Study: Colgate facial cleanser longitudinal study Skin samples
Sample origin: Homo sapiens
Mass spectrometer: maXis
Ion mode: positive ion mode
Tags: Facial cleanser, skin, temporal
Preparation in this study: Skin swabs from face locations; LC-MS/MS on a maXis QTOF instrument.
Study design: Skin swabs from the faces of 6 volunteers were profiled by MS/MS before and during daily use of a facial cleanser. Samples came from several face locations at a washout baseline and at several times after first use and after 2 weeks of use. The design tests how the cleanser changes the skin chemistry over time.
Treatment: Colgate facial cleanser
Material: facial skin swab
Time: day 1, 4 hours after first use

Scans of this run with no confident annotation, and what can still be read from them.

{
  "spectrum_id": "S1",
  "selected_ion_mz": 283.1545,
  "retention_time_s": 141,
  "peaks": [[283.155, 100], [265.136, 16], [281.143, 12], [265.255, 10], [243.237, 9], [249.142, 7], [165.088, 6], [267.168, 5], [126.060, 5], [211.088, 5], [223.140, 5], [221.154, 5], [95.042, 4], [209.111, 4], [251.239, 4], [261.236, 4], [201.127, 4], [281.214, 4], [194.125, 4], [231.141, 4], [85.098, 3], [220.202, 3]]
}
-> Tentative composition C15H23O5+. A better scan would help confirm this.

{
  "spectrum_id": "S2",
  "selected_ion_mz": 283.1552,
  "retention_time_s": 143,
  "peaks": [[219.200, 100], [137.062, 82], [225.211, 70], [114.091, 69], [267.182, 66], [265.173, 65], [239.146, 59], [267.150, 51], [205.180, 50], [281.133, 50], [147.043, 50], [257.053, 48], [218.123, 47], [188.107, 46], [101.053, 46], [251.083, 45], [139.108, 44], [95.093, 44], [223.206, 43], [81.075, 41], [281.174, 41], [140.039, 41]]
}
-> Tentative composition C15H23O5+. A better scan would help confirm this.

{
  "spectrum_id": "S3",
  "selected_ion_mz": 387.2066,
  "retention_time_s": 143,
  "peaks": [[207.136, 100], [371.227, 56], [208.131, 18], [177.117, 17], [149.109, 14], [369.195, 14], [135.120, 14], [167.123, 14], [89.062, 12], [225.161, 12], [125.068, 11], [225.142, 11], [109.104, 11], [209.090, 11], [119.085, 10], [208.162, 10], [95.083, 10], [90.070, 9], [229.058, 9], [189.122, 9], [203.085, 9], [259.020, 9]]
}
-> Neutral losses: H2O to 369.195. No formula scored well. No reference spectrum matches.

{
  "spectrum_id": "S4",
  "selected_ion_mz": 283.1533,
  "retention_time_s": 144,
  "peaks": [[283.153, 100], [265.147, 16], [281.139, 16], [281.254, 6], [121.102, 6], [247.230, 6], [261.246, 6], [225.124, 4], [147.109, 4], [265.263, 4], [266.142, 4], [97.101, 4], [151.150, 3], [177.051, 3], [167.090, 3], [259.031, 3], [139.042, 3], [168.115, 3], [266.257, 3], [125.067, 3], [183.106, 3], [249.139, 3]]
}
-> Tentative composition C15H23O5+. A better scan would help confirm this.

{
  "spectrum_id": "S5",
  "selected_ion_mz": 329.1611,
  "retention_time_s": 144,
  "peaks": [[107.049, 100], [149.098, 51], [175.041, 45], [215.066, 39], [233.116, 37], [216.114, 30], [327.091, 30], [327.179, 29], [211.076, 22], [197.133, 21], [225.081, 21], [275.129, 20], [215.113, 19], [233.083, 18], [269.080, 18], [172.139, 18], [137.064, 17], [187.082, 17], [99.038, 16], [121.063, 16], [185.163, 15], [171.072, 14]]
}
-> Tentative composition C16H25O7+. A better scan would help confirm this. Some main peaks are unassigned, so the spectrum may be mixed.

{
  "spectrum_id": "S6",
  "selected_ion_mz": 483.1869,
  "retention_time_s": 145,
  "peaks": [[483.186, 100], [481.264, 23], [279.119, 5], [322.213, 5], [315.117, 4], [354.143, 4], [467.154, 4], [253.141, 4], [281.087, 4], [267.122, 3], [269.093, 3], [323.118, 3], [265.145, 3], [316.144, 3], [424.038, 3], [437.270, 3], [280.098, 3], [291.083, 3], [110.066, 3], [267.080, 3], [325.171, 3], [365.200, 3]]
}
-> Tentative composition C21H32NaO11+. This ion alone may not settle the call.

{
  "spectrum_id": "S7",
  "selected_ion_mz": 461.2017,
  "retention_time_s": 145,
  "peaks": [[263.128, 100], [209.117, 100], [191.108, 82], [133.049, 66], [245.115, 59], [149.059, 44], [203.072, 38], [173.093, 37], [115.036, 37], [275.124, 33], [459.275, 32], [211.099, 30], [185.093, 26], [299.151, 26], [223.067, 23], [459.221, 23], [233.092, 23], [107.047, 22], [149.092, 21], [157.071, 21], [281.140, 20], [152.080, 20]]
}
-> The ion is C21H33O11+. A better scan would help confirm this. Some main peaks are unassigned, so the spectrum may be mixed.

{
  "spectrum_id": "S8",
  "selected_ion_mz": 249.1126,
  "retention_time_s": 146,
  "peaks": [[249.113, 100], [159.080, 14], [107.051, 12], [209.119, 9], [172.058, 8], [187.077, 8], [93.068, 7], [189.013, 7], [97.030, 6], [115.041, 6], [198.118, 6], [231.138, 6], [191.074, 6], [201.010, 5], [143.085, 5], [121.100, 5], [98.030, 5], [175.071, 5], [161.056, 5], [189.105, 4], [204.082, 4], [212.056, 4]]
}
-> Tentative composition C14H17O4+. A better scan would help confirm this.

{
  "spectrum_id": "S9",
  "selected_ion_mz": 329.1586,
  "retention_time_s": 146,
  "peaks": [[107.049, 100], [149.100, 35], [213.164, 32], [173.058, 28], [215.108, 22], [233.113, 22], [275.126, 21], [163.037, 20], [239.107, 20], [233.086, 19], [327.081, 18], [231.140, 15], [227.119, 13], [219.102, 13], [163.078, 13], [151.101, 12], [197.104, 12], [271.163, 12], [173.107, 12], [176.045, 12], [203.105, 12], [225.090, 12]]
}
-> Neutral losses: 3 H2O to 275.126. No formula scored well. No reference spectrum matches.

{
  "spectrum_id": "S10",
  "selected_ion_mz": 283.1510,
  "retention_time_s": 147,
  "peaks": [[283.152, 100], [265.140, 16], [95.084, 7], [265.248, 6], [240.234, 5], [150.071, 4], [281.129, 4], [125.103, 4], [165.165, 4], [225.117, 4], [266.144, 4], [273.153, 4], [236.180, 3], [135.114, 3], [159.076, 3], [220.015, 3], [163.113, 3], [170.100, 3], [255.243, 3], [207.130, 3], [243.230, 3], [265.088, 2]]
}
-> Tentative composition C13H24NaO5+.

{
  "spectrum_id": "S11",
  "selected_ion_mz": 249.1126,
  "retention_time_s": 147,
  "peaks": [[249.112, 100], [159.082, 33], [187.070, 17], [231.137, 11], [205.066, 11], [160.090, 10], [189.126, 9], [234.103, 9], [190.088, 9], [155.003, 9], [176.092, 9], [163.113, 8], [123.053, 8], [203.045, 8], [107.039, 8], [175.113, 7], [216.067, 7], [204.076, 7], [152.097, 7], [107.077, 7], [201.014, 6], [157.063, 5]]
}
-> The ion is C14H17O4+. A better scan would help confirm this.

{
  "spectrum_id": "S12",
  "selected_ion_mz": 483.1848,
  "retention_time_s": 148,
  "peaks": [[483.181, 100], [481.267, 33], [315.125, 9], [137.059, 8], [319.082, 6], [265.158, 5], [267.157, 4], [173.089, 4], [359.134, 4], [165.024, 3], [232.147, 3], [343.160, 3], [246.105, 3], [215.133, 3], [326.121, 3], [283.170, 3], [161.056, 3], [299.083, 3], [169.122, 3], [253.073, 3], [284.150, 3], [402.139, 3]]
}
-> Tentative composition C21H32NaO11+. This ion alone may not settle the call.

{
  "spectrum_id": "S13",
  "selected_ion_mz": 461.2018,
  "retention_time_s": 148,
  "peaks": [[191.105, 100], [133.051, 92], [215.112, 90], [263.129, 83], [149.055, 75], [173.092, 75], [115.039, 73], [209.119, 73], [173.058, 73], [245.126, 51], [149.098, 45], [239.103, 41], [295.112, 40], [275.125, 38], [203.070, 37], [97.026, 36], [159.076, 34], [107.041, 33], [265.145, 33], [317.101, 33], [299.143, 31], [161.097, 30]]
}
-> The ion is C21H33O11+. A better scan would help confirm this. Some main peaks are unassigned, so the spectrum may be mixed.

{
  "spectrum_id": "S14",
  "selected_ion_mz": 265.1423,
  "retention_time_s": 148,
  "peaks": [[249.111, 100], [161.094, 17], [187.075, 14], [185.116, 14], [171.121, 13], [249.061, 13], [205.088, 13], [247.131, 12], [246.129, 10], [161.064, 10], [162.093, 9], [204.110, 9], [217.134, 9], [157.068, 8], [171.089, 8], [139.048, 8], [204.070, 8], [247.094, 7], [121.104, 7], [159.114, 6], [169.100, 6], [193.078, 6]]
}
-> Neutral losses: H2O to 247.131. Tentative formulas, best first: C15H21O4+, score 0.73. Assuming C15H21O4+: fragments: 249.111 C14H17O4+, 247.131 C15H19O3+, 187.075 C12H11O2+, 185.116 C10H17O3+, 169.100 C13H13+. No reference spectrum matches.

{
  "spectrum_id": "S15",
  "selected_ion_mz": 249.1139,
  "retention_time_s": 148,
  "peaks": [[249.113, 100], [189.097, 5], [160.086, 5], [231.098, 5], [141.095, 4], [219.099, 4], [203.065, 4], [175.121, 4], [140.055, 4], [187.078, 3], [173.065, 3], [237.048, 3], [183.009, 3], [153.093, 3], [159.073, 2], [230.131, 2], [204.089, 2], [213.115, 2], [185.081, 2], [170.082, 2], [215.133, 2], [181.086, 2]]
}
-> Tentative composition C14H17O4+. A better scan would help confirm this.

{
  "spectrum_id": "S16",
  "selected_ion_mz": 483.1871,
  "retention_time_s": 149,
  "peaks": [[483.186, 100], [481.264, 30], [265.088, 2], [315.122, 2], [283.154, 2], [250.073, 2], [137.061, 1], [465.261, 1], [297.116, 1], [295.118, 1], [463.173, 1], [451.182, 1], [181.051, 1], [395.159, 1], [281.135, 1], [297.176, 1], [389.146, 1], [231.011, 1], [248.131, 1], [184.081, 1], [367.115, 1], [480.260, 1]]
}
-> Tentative composition C21H32NaO11+. This ion alone may not settle the call.

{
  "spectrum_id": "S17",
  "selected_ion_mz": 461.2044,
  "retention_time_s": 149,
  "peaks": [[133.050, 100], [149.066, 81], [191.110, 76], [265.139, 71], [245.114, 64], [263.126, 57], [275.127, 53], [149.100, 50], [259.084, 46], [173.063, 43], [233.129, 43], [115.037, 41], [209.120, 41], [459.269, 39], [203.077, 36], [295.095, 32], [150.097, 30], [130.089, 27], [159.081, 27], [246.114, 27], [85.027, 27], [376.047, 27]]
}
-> The ion is C21H33O11+. A better scan would help confirm this. Some main peaks are unassigned, so the spectrum may be mixed.

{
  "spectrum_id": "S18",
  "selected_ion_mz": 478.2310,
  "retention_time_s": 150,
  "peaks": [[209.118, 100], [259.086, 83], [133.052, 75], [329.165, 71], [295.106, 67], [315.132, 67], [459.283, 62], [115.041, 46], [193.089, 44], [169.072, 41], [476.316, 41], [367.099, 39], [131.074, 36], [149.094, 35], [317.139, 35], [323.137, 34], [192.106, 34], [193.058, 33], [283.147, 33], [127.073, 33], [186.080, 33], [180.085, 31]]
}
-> Tentative composition C21H36NO11+. A better scan would help confirm this.

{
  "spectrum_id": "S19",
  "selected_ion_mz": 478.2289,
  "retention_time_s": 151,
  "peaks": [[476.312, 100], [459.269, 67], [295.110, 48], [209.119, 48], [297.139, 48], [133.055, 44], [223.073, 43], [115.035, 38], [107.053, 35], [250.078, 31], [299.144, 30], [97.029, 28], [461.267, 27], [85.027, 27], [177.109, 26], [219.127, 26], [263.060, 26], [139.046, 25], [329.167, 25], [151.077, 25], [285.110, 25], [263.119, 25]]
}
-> Tentative composition C21H36NO11+. A better scan would help confirm this.

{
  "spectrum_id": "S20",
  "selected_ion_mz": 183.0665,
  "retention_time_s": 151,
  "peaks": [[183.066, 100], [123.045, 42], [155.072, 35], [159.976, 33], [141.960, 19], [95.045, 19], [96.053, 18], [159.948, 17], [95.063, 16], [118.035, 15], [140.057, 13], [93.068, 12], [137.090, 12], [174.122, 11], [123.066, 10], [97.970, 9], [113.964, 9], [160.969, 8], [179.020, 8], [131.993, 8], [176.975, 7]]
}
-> The ion is C9H11O4+. A better scan would help confirm this.

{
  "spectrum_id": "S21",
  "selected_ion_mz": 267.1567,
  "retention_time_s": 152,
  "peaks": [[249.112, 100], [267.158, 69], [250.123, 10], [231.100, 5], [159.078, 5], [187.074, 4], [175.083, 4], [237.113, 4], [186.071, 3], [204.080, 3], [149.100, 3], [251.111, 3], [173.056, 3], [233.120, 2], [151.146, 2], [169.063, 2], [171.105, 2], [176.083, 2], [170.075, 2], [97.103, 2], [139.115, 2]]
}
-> Tentative composition C15H23O4+. A better scan would help confirm this. Some main peaks are unassigned, so the spectrum may be mixed.

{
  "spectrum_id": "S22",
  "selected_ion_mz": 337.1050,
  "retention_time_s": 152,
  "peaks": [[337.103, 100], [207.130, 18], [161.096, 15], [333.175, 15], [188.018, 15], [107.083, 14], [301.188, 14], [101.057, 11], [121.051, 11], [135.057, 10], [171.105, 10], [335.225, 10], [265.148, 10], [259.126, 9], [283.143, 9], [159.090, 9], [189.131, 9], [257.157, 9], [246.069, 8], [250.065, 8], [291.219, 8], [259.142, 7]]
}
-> The ion is C18H18NaO5+. This ion alone may not settle the call.
